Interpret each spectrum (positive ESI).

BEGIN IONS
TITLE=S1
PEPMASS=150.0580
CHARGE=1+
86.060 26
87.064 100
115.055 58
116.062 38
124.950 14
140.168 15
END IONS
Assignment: Likely formula C5H11NO2S ([M+H]+, ion C5H12NO2S+). Much of the strong signal is not assigned to this ion. It comes off at 2.7 min. CE 53.

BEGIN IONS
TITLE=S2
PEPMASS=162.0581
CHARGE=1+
58.066 68 C3H8N+
58.995 67 C2H3S+
59.069 49
59.995 9
59.999 28
78.047 4
86.990 5 C3H3OS+ loss of C3H9NO
87.994 8
95.049 3
99.027 3
100.030 14
102.047 7
105.001 3
117.056 6
127.055 9
128.062 100
145.066 8
146.035 4
155.060 7
END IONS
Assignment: Likely formula C6H11NO2S ([M+H]+, ion C6H12NO2S+). Likely class: Carboxylic acids and derivatives. It comes off at 2.9 min. CE 53.
Ranked candidates for C6H11NO2S [M+H]+: CC1(C)NC(C(=O)O)CS1, p=0.14 | 2-ethyl-1,3-thiazolidine-4-carboxylic acid, CCC1NC(C(=O)O)CS1, p=0.11 | none of these, p=0.75

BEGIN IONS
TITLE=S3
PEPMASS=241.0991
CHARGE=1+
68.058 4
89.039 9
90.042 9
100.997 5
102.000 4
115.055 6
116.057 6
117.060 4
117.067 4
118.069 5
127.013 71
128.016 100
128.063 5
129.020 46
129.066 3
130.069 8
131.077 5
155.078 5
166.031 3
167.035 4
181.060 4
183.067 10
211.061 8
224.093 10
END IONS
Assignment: Reads as iron adduct ion (FeC10H21N2O+). This scan alone may not settle the call. It comes off at 2.9 min. CE 53.

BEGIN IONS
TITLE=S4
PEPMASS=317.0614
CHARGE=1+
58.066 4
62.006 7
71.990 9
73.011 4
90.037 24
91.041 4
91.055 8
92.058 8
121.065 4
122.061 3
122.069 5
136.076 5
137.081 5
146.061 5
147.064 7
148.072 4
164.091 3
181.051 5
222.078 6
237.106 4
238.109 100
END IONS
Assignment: Ion formula probably C12H17N2O4S2+. This scan alone may not settle the call. It comes off at 3.0 min. CE 53.

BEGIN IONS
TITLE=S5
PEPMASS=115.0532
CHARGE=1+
65.039 8 C5H5+ loss of C4H2
74.015 5
89.039 6 C7H5+ loss of C2H2
91.952 6
115.055 100 precursor
END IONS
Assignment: Ion formula probably C9H7+. It comes off at 3.1 min. CE 53.

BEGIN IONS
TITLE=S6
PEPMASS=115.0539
65.039 8 C5H5+ loss of C4H2
74.015 8
89.039 24 C7H5+ loss of C2H2
108.953 5
115.055 100 precursor
END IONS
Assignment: Ion formula probably C9H7+. It comes off at 3.2 min. CE 53.

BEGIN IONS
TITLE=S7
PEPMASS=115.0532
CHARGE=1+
68.932 5
74.015 6
89.039 18 C7H5+ loss of C2H2
91.949 8
115.055 100 precursor
END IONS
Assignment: Ion formula probably C9H7+. It comes off at 3.2 min. CE 53.

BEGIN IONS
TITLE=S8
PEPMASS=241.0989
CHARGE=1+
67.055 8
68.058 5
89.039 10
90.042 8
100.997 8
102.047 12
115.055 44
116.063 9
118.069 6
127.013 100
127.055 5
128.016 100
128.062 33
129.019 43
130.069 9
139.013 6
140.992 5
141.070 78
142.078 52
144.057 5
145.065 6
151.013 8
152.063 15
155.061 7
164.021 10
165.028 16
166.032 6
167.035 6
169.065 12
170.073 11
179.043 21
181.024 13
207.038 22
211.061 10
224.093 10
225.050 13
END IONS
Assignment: Ion formula probably C11H15N2O4+. The selected precursor is its M+2 isotope peak. It comes off at 3.3 min. CE 53.

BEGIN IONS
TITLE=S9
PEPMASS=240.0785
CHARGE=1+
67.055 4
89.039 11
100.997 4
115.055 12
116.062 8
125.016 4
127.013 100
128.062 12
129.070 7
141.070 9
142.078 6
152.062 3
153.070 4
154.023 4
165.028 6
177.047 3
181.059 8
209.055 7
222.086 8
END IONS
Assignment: Ion formula probably C12H15ClNO2+. This ion alone may not settle the call. Much of the strong signal is not assigned to this ion. The spectrum may be mixed. It comes off at 3.4 min. CE 53.

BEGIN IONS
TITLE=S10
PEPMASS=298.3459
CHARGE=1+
57.070 32 C4H9+
58.065 29 C3H8N+
72.081 23 C4H10N+
74.097 100 C4H12N+
75.100 24
89.922 11
91.948 27
251.141 11
254.174 12
END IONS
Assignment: Tentatively Ethyl-hexadecyl-dimethylammonium, CCCCCCCCCCCCCCCC[N+](C)(C)CC or a related isomer (C20H44N, [M]+). Likely class: Organonitrogen compounds. It comes off at 3.4 min. CE 53.
Ranked candidates for C20H44N [M]+: Ethyl-hexadecyl-dimethylammonium, CCCCCCCCCCCCCCCC[N+](C)(C)CC, p=0.66 | none of these, p=0.34

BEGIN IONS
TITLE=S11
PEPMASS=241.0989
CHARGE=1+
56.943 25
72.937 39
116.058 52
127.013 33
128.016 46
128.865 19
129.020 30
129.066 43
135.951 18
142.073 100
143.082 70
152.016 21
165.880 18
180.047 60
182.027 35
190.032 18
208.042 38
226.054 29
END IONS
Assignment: Ion formula probably C11H15N2O4+. The selected precursor is its M+2 isotope peak. It comes off at 3.4 min. CE 53.

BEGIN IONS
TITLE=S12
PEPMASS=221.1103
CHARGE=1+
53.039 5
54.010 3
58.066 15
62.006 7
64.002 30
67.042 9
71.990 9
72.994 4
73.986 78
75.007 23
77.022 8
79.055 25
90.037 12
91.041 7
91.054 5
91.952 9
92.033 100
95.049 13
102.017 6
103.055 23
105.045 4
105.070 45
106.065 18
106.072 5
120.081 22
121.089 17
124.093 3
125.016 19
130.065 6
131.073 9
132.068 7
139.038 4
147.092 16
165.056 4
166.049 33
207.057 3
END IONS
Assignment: Composition C12H17N2S+; not identified further. Much of the strong signal is not assigned to this ion. It comes off at 3.7 min. CE 53.

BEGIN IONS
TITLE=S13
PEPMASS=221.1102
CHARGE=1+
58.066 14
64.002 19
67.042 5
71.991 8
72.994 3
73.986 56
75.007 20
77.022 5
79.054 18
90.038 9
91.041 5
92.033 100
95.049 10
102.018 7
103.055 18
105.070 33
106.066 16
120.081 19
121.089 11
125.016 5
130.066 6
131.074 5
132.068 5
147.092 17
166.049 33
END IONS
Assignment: Composition C12H17N2S+; not identified further. Much of the strong signal is not assigned to this ion. It comes off at 3.8 min. CE 53.

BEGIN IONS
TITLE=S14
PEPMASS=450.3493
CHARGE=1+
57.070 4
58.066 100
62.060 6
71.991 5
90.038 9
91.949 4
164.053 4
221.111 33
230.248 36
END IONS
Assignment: No confident formula. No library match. It comes off at 3.8 min. CE 53.

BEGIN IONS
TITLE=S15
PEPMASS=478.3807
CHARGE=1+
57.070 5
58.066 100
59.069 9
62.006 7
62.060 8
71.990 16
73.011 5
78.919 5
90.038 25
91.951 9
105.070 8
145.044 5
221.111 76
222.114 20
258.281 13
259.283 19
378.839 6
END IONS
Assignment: No confident formula. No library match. It comes off at 3.9 min. CE 53.

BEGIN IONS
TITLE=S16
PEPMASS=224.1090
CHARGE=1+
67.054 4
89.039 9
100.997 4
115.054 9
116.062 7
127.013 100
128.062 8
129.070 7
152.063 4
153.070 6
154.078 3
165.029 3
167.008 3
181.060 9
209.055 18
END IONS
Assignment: No confident formula. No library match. It comes off at 3.9 min. CE 53.

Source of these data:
Sample origin: Rattus norvegicus
Acquired on: Thermo Q Exactive Orbitrap
Sample: time: 3 weeks treatment; treatment: vehicle (saline); health: control (group housed); material: serum; group: Control; chromatography: HILIC; SeQuant ZIC-HILIC (150 x 2.1mm,5um)
Study: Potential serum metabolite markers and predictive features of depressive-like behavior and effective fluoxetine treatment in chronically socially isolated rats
